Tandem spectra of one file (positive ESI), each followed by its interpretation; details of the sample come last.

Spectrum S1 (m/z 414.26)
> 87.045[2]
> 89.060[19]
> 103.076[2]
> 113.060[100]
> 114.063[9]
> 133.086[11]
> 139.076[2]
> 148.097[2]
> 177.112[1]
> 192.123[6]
Small ions: 113.060 C6H9O2+, 89.060 C4H9O2+. Possible markers: 89.060 (polyethylene glycol unit). Elutes at 4.6 min.

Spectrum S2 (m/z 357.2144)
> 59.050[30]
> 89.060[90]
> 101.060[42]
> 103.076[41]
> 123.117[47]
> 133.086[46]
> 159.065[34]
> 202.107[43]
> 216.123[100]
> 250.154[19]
Small ions: 123.117 C9H15+, 103.076 C5H11O2+, 101.060 C5H9O2+, 89.060 C4H9O2+, 59.050 C3H7O+. Possible markers: 89.060 (polyethylene glycol unit). Elutes at 4.6 min.

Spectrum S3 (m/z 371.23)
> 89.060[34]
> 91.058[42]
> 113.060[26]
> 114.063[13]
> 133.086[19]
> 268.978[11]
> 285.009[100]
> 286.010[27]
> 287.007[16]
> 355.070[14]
Reads as siloxane background ion. Elutes at 4.6 min.

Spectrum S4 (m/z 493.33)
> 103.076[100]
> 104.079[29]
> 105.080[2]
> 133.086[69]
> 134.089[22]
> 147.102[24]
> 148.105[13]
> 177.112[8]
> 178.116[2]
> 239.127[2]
Small ions: 103.076 C5H11O2+. Elutes at 4.6 min.

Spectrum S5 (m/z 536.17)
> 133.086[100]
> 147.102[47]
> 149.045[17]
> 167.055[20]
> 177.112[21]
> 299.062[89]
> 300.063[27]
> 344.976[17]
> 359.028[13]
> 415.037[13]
Reads as siloxane background ion. Elutes at 4.6 min.

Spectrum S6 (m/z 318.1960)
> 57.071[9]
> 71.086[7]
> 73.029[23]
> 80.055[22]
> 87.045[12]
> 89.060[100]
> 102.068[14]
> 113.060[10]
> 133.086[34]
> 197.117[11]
Small ions: 113.060 C6H9O2+, 89.060 C4H9O2+, 87.045 C4H7O2+, 73.029 C3H5O2+, 71.086 C5H11+, 57.071 C4H9+. Possible markers: 89.060 (polyethylene glycol unit). Elutes at 4.6 min.

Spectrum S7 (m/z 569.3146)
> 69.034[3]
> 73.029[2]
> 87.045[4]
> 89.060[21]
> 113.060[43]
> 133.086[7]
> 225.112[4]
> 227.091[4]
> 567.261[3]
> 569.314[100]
Small ions: 113.060 C6H9O2+, 89.060 C4H9O2+, 87.045 C4H7O2+, 73.029 C3H5O2+, 69.034 C4H5O+. Possible markers: 89.060 (polyethylene glycol unit). Elutes at 4.6 min.

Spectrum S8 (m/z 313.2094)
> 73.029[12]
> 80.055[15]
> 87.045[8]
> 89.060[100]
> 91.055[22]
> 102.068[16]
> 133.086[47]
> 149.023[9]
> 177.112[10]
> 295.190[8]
Small ions: 91.055 C7H7+, 89.060 C4H9O2+, 87.045 C4H7O2+, 73.029 C3H5O2+. Possible markers: 91.055 (benzyl or tropylium), 89.060 (polyethylene glycol unit). Elutes at 4.6 min.

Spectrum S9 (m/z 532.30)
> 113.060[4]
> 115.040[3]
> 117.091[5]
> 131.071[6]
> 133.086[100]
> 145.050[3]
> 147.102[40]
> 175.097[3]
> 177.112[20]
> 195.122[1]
Small ions: 131.071 C6H11O3+, 117.091 C6H13O2+. Elutes at 4.6 min.

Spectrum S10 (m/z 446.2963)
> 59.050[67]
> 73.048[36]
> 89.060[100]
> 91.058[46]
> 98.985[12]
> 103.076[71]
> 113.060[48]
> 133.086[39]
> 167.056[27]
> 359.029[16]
Small ions: 113.060 C6H9O2+, 103.076 C5H11O2+, 89.060 C4H9O2+, 59.050 C3H7O+. Possible markers: 89.060 (polyethylene glycol unit). Elutes at 4.6 min.

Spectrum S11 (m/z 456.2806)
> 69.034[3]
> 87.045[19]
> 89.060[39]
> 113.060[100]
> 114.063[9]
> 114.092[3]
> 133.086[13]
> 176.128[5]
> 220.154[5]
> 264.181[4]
Small ions: 113.060 C6H9O2+, 89.060 C4H9O2+, 87.045 C4H7O2+. Possible markers: 89.060 (polyethylene glycol unit). Elutes at 4.6 min.

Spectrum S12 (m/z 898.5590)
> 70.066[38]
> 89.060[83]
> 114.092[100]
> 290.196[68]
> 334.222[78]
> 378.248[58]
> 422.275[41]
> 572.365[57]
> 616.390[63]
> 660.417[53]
Small ions: 114.092 C6H12NO+, 89.060 C4H9O2+, 70.066 C4H8N+. Possible markers: 89.060 (polyethylene glycol unit), 70.066 (proline immonium). Elutes at 4.6 min.

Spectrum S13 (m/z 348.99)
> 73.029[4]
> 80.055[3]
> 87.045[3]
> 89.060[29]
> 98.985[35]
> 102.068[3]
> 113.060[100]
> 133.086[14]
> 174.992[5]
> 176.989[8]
Small ions: 113.060 C6H9O2+, 89.060 C4H9O2+. Possible markers: 89.060 (polyethylene glycol unit). Elutes at 4.7 min.

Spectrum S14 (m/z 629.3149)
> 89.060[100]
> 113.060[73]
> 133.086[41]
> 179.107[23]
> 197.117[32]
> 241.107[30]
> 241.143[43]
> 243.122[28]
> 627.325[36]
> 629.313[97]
Small ions: 113.060 C6H9O2+, 89.060 C4H9O2+. Possible markers: 89.060 (polyethylene glycol unit). Elutes at 4.7 min.

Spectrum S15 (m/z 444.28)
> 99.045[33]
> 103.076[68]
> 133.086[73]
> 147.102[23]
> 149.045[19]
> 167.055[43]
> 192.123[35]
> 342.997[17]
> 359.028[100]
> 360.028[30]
Small ions: 103.076 C5H11O2+, 99.045 C5H7O2+. Elutes at 4.7 min.

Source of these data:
Species: Theonella swinhoei
Instrument: Q Exactive
Preparation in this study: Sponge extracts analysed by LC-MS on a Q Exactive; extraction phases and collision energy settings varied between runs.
Dataset: Theonella swinhoei (white chemotype)
